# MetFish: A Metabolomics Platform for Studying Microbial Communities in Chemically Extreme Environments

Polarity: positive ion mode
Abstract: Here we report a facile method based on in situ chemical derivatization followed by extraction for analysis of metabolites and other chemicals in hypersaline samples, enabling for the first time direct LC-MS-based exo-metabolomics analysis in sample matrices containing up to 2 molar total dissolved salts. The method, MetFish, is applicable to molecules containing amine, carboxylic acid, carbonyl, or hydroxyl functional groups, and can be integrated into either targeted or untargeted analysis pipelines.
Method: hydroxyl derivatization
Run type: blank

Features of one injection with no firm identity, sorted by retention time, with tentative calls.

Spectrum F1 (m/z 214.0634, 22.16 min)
# 0-5%
148.076 [C9H10NO+] 134.060 [C8H8NO+] 141.001 200.044 95.087 123.081 69.071 57.071 186.032 121.089 185.057 158.027 127.112 83.086 81.071 121.102 198.081 97.066
# 5-30%
199.040 [C9H10ClNO2+•] 184.053 [C9H11ClNO+]
# 30-100%
214.064 [C10H13ClNO2+ (precursor)]
Ion formula probably C10H13ClNO2+.
Candidates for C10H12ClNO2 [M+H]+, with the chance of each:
- CN(C)c1ccc(C(=O)OCCl)cc1 (in silico), p=11%
- none of these, p=89%

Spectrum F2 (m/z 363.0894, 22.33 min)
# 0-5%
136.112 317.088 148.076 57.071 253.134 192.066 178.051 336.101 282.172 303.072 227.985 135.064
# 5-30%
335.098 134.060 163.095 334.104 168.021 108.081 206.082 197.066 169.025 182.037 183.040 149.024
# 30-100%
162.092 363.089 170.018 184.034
Low-mass fragments fit 108.081 C7H10N+.

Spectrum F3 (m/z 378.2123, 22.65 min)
# 5-30%
59.050 [C3H7O+] 131.071 [C6H11O3+] 55.019 [C3H3O+] 87.045 [C4H7O2+] 113.060 [C6H9O2+] 79.055 [C6H7+] 123.081 [C8H11O+] 69.034 [C4H5O+] 69.071 [C5H9+] 83.050 [C5H7O+] 101.060 [C5H9O2+] 67.055 [C5H7+] 95.086 [C7H11+] 361.194 111.081 [C7H11O+] 81.071 [C6H9+] 95.050 [C6H7O+] 99.081 [C6H11O+]
# 30-100%
360.193 57.071 [C4H9+] 99.045 [C5H7O2+] 97.065 [C6H9O+] 276.135 57.034 [C3H5O+] 73.066 [C4H9O+] 71.050 [C4H7O+] 85.066 [C5H9O+] 55.055 [C4H7+]
Likely formula C17H28O8 ([M+NH4]+, ion C17H32NO8+).
Candidates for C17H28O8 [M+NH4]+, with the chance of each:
- C(OCC(COCC1CO1)(COCC1CO1)COCC1CO1)C1CO1, p=17%
- none of these, p=83%

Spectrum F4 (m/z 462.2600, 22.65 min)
# 0-5%
378.203 [C19H28N3O5+] 294.146 97.065 58.074 123.081 258.124 99.045
# 5-30%
276.135 [C14H18N3O3+] 361.196 342.182 [C19H24N3O3+]
# 30-100%
360.193 [C19H26N3O4+] 57.071 [C4H9+]
Ion formula probably C24H36N3O6+.

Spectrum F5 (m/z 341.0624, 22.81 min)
# 0-5%
326.108 169.025 156.058 220.098 134.061 177.111 178.050 121.089 167.993 326.039 167.090 162.092 158.017
# 5-30%
148.076 [C9H10NO+] 182.037 [C9H9ClNO+] 95.086 [C7H11+] 283.997 299.140
# 30-100%
341.063 [C16H16Cl2FN2O+ (precursor)] 168.021 [C8H7ClNO+] 176.107 [C11H14NO+] 166.087
Ion formula probably C16H16Cl2FN2O+.

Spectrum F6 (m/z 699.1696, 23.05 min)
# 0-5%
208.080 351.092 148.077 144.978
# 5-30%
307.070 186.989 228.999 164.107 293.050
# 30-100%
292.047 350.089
Possibly a dimer of the ion at 350.089. Candidate ion formulas, none certain: C29H35N2O16S+ 0.17.

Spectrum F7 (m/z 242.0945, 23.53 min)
# 0-5%
180.099 169.066 178.087 [C10H12NO2+] 170.074 [C9H13ClN+] 227.071 134.097 108.081 57.071 134.061 107.074 215.067 69.071 166.086 95.086 109.102 83.086 97.102 123.117 71.086
# 5-30%
214.064 [C10H13ClNO2+] 151.063
# 30-100%
242.095 [C12H17ClNO2+ (precursor)] 179.095 [C10H13NO2+•]
Tentatively ethyl 4-[2-chloroethyl(methyl)amino]benzoate, CCOC(=O)c1ccc(N(C)CCCl)cc1 or a related isomer (C12H16ClNO2, [M+H]+).
Candidates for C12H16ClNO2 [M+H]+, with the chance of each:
- ethyl 4-[2-chloroethyl(methyl)amino]benzoate, CCOC(=O)c1ccc(N(C)CCCl)cc1, p=39%
- none of these, p=61%

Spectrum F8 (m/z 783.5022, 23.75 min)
# 0-5%
393.258 306.183 290.187
# 5-30%
57.071 [C4H9+] 392.256 207.113 [C11H15N2O2+] 309.200 375.249 224.140 [C11H18N3O2+]
# 30-100%
308.198 374.245
Ion formula probably C42H67N6O8+. This ion alone may not settle the call.

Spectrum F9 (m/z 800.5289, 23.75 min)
# 0-5%
207.114 290.186
# 5-30%
57.071 [C4H9+] 393.258 309.201 375.247
# 30-100%
308.198 392.256 374.245
Ion formula probably C42H70N7O8+. This ion alone may not settle the call.

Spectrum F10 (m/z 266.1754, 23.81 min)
# 0-5%
167.994 149.080
# 5-30%
266.176 [C15H24NO3+ (precursor)] 148.076 [C9H10NO+] 236.075 167.090 151.063
# 30-100%
166.087 [C9H12NO2+]
Tentatively 6-hydroxyhexyl 4-(dimethylamino)benzoate, CN(C)c1ccc(C(=O)OCCCCCCO)cc1 or a related isomer (C15H23NO3, [M+H]+). Class: Benzene and substituted derivatives.
Candidates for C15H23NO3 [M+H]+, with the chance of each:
- 6-hydroxyhexyl 4-(dimethylamino)benzoate, CN(C)c1ccc(C(=O)OCCCCCCO)cc1, p=27%
- 2-butoxyethyl 4-(dimethylamino)benzoate, CCCCOCCOC(=O)c1ccc(N(C)C)cc1, p=14%
- CN(C)c1ccc(C(=O)OC(C)(C)C(C)(C)O)cc1 (in silico), p=5%
- none of these, p=54%

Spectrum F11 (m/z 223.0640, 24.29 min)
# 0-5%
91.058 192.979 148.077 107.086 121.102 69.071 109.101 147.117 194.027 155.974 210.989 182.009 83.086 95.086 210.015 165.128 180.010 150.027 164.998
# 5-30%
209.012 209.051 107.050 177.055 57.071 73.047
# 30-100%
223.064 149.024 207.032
Low-mass fragments fit 107.050 C7H7O+, 57.071 C4H9+.

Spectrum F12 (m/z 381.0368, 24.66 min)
# 0-5%
301.112 [C17H18ClN2O+] 187.040 259.100 208.080 183.041 148.076 155.050 174.989 156.058 120.081 119.086 169.025 191.107 123.081 167.994 274.124 225.986 57.071
# 5-30%
168.022 [C8H7ClNO+] 287.096 [C16H16ClN2O+] 302.119
# 30-100%
381.038 [C17H19BrClN2O+ (precursor)] 182.037 [C9H9ClNO+]
Ion formula probably C17H19BrClN2O+.

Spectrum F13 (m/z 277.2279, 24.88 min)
# 0-5%
116.053 170.084 157.051 169.076 172.116 186.112 159.092 59.991 156.138
# 5-30%
185.108 277.228 [C17H29N2O+ (precursor)] 149.080 57.071 [C4H9+]
# 30-100%
148.076 [C9H10NO+]
Ion formula probably C17H29N2O+.

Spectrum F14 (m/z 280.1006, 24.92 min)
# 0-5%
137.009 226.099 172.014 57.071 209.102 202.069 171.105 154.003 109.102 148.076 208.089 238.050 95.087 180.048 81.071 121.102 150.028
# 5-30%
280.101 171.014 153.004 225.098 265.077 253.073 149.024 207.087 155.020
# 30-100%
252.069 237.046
Precursor loses C2H4 to 252.069. Candidate ion formulas, none certain: C8H19NNaO8+ 0.17.

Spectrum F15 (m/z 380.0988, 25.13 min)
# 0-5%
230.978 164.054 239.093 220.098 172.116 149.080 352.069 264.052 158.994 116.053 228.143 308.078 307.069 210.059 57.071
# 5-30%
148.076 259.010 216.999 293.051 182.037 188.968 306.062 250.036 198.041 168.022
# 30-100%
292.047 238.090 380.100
Candidate ion formulas, none certain: C17H17F2N3O3P+ 0.10.

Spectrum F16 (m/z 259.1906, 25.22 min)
# 0-5%
112.048 130.058 152.066 168.092 206.118 188.968 102.064
# 5-30%
166.087 71.086 [C5H11+] 57.071 [C4H9+] 147.066 [C6H11O4+] 167.090 151.063 83.050 [C5H7O+] 148.076 243.084 55.055 [C4H7+] 244.087
# 30-100%
111.045 [C6H7O2+] 129.055 [C6H9O3+] 101.060 [C5H9O2+] 134.060
Tentatively Mono(2-ethylhexyl) adipate, CCCCC(CC)COC(=O)CCCCC(=O)O or a related isomer (C14H26O4, [M+H]+).
Candidates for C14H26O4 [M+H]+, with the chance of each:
- Mono(2-ethylhexyl) adipate, CCCCC(CC)COC(=O)CCCCC(=O)O, p=11%
- none of these, p=89%

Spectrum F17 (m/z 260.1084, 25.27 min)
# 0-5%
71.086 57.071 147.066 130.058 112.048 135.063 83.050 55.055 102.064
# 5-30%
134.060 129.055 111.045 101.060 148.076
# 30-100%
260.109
Low-mass fragments fit 101.060 C5H9O2+, 71.086 C5H11+, 57.071 C4H9+.

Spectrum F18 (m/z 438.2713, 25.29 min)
# 0-5%
292.198 236.128 253.130 320.185 319.177 376.258 263.114 58.074
# 5-30%
375.252 235.119 [C11H15N4O2+] 337.188 [C16H25N4O4+]
# 30-100%
57.071 [C4H9+] 291.195 [C16H25N3O2+•]
Likely formula C21H32N4O5 ([M+NH4]+, ion C21H36N5O5+). Class: Benzene and substituted derivatives.
Candidates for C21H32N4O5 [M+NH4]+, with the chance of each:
- CC(C)(C)C(=O)Nc1cc(NC(=O)C(C)(C)C)c([N+](=O)[O-])cc1NC(=O)C(C)(C)C (in silico), p=13%
- none of these, p=87%

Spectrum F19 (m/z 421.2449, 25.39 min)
# 0-5%
235.120 [C11H15N4O2+] 236.127 292.199 187.099 202.033 253.130 170.097 157.089 250.054 58.074 171.105 186.092 376.258 290.189
# 5-30%
375.253
# 30-100%
57.071 [C4H9+] 291.195 [C16H25N3O2+•]
Likely formula C21H32N4O5 ([M+H]+, ion C21H33N4O5+).
Candidates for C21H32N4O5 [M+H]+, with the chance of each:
- CC(C)(C)C(=O)Nc1cc(NC(=O)C(C)(C)C)c([N+](=O)[O-])cc1NC(=O)C(C)(C)C (in silico), p=20%
- none of these, p=80%
